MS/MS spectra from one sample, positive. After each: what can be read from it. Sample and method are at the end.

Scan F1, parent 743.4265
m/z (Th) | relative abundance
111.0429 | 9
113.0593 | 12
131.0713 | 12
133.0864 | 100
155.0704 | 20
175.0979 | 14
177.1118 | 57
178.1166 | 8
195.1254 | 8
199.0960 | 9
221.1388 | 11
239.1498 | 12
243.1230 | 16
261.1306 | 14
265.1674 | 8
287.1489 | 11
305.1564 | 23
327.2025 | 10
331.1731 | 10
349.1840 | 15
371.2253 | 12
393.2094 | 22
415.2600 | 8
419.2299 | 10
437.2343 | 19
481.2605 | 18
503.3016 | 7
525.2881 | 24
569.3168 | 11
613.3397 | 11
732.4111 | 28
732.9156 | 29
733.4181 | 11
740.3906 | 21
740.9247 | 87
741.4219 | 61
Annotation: Small ions: 155.0704 C8H11O3+, 133.0864 C6H13O3+. Observed at 4.1 min.

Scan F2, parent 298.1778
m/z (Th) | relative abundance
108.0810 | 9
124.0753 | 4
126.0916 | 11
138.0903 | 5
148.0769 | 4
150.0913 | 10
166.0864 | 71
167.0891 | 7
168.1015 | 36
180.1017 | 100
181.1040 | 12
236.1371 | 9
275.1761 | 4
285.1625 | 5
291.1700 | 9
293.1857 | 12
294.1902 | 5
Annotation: Small ions: 150.0913 C9H12NO+, 126.0916 C7H12NO+, 108.0810 C7H10N+. Observed at 5.3 min.

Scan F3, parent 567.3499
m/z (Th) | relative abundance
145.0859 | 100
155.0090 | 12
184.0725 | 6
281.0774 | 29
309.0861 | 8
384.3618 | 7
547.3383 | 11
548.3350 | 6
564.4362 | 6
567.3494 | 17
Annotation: Tentative composition C28H54O9P+. What was isolated is the M+2 isotope of that ion. Observed at 9.2 min.

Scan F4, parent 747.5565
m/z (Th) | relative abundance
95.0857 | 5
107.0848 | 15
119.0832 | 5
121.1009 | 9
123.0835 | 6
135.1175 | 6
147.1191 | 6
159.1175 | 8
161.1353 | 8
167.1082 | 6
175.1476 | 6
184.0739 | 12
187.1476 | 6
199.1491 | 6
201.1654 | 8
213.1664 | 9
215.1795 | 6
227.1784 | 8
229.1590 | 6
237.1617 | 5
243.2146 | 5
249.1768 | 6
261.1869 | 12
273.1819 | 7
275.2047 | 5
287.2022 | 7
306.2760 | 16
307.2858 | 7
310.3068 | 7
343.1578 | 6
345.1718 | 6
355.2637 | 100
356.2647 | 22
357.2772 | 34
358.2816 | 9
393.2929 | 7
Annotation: Tentative composition C48H75O6+. Observed at 8.8 min.
Annotated peaks: 95.0857: C7H11+; 107.0848: C8H11+; 121.1009: C9H13+; 135.1175: C10H15+; 159.1175: C12H15+; 175.1476: C13H19+; 184.0739: C9H12O4+•; 187.1476: C14H19+; 215.1795: C16H23+; 227.1784: C17H23+; 229.1590: C16H21O+; 355.2637: C24H35O2+; 357.2772: C24H37O2+

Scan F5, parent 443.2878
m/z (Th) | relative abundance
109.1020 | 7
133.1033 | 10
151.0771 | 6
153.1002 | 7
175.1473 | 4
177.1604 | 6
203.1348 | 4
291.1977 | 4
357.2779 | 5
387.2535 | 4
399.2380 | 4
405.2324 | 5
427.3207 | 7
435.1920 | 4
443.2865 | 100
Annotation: The ion is C24H40N2NaO4+. This ion alone may not settle the call. Observed at 5.6 min.
Annotated peaks: 109.1020: C8H13+; 153.1002: C6H14N2NaO+; 175.1473: C13H19+; 291.1977: C21H25N+•; 387.2535: C24H35O4+; 399.2380: C22H34NNaO4+•; 443.2865: C24H40N2NaO4+ precursor

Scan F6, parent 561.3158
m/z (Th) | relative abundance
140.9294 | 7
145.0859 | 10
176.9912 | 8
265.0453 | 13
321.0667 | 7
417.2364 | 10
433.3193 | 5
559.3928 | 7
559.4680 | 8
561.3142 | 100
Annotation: Tentative composition C26H51NaO9P+. Observed at 8.8 min.
Annotated peaks: 145.0859: C7H13O3+; 265.0453: C7H15NaO7P+; 417.2364: C19H39NaO6P+; 561.3142: C26H51NaO9P+ precursor

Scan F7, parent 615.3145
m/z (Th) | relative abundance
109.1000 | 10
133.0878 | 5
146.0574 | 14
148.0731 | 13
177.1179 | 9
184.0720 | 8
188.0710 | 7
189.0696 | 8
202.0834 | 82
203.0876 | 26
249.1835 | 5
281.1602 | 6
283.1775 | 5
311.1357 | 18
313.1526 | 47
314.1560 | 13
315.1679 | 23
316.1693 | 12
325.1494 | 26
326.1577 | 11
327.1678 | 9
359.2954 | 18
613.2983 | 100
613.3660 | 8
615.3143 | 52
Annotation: Ion C33H44N4NaO6+, likely [M+Na]+ of C33H44N4O6; structure open. Likely class: Tetrapyrroles and derivatives. Observed at 7.5 min.
Annotated peaks: 146.0574: C7H9NNaO+; 148.0731: C7H11NNaO+; 184.0720: C7H10N3O3+; 188.0710: C11H10NO2+; 189.0696: C15H9+; 202.0834: C10H13NNaO2+; 281.1602: C13H21N4O3+; 313.1526: C16H22N2NaO3+; 315.1679: C16H24N2NaO3+; 316.1693: C22H22NO+; 326.1577: C14H25NNaO6+; 327.1678: C17H24N2NaO3+; 359.2954: C24H39O2+; 615.3143: C33H44N4NaO6+ precursor
Candidates for C33H44N4O6 [M+Na]+, with the chance of each: CCC1=C(C)C(Cc2[nH]c(Cc3[nH]c(CC4NC(=O)C(CC)=C4C)c(C)c3CCC(=O)O)c(CCC(=O)O)c2C)NC1=O: 0.27; Urobilinogen, CCC1=C(C)C(Cc2[nH]c(Cc3[nH]c(CC4NC(=O)C(C)=C4CC)c(C)c3CCC(=O)O)c(CCC(=O)O)c2C)NC1=O: 0.26; none of these: 0.47

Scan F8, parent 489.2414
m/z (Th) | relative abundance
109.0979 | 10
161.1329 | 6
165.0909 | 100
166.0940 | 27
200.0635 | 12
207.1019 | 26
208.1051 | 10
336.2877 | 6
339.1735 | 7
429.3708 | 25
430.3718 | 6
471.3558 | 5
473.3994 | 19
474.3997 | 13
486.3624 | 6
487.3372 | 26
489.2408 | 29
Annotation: Ranked ion formulas (unconfirmed): C22H43NaO6PS+ (56% of fragment height); C20H38N2NaO10+ (52% of fragment height). Small ions: 161.1329 C12H17+. Observed at 10.0 min.

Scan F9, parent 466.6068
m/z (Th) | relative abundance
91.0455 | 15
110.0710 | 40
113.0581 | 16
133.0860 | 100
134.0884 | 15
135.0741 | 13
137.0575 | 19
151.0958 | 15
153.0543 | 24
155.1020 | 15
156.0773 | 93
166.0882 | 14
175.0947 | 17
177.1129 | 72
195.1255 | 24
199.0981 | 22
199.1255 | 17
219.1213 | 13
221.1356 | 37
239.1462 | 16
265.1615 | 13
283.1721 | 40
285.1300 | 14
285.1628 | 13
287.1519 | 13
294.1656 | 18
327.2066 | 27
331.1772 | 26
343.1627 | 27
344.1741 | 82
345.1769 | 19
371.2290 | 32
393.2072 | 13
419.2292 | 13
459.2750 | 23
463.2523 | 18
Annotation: Small ions: 133.0860 C6H13O3+, 110.0710 C5H8N3+. Observed at 4.1 min.

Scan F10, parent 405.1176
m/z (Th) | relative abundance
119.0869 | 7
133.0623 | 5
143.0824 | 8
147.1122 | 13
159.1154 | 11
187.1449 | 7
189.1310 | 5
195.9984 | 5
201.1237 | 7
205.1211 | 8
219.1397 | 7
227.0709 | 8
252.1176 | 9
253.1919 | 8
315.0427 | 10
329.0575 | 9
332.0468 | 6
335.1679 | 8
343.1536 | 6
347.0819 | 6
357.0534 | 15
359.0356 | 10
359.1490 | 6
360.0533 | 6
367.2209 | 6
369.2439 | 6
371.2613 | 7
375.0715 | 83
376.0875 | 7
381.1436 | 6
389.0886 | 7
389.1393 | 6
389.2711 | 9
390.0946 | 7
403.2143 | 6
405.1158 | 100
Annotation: Ion C20H21O9+, likely [M+H]+ of C20H20O9; structure open. Observed at 4.6 min.

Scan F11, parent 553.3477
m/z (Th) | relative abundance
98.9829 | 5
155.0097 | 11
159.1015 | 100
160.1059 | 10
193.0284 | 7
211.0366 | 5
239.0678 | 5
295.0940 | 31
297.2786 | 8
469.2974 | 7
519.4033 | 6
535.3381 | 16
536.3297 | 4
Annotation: Mass differences fit H2O to 535.3381. Small ions: 159.1015 C8H15O3+. Observed at 9.3 min.

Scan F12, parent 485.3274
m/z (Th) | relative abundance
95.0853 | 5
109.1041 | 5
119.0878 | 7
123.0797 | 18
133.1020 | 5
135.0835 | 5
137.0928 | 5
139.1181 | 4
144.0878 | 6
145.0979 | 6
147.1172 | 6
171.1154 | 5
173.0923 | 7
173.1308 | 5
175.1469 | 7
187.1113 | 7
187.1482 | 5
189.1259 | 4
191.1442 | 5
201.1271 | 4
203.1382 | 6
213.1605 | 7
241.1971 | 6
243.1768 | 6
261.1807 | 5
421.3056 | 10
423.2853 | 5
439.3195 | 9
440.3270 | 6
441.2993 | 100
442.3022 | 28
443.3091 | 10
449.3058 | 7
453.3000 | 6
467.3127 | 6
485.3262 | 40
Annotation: Tentative composition C30H45O5+. This scan alone may not settle the call. Observed at 5.5 min.
Annotated peaks: 95.0853: C7H11+; 123.0797: C8H11O+; 133.1020: C10H13+; 147.1172: C11H15+; 187.1113: C13H15O+; 187.1482: C14H19+; 201.1271: C14H17O+; 439.3195: C29H43O3+; 441.2993: C28H41O4+; 449.3058: C30H41O3+; 453.3000: C29H41O4+; 485.3262: C30H45O5+ precursor

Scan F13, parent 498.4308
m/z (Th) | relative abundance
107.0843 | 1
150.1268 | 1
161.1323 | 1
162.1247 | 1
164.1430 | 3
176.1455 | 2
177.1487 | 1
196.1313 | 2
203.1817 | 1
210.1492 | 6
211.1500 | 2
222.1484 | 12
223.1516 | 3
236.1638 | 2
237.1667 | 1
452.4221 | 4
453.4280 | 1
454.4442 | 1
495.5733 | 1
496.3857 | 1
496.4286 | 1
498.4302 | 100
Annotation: Small ions: 164.1430 C11H18N+, 161.1323 C12H17+, 150.1268 C10H16N+. Observed at 9.8 min.

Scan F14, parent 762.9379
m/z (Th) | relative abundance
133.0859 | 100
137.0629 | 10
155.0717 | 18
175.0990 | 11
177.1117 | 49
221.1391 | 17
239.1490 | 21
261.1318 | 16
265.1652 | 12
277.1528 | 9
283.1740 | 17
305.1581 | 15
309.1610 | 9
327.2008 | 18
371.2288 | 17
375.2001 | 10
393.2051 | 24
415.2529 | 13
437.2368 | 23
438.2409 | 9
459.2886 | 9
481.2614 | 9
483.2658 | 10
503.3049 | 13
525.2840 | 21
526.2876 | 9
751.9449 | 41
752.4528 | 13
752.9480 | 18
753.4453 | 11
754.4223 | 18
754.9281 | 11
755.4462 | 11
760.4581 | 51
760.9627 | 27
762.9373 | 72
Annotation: Small ions: 133.0859 C6H13O3+. Observed at 4.1 min.

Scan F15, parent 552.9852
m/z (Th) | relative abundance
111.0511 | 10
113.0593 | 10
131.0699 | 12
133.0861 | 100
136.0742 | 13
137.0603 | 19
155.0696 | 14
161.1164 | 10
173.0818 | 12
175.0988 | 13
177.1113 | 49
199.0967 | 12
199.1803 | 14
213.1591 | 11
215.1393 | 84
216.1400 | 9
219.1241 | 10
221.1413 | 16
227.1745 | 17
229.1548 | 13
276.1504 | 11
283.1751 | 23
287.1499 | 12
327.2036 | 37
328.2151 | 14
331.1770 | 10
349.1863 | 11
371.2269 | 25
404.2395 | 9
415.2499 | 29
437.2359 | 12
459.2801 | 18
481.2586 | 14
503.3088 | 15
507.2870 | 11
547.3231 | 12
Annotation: Small ions: 137.0603 C8H9O2+, 133.0861 C6H13O3+. Observed at 4.2 min.

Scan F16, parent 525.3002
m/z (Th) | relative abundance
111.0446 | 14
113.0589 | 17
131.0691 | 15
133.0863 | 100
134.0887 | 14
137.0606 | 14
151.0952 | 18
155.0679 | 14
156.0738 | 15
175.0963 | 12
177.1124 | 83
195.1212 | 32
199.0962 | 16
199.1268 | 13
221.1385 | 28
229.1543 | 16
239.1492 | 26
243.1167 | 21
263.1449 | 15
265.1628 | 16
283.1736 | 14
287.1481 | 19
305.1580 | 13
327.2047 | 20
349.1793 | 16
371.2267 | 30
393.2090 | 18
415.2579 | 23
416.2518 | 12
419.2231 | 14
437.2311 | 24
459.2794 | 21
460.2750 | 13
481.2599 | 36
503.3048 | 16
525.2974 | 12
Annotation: Small ions: 133.0863 C6H13O3+, 111.0446 C6H7O2+. Observed at 4.2 min.

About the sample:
Organism: Homo sapiens
Acquired on: maXis
Study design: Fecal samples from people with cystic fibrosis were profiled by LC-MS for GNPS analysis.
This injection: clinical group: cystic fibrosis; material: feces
Project: CF Fecal study
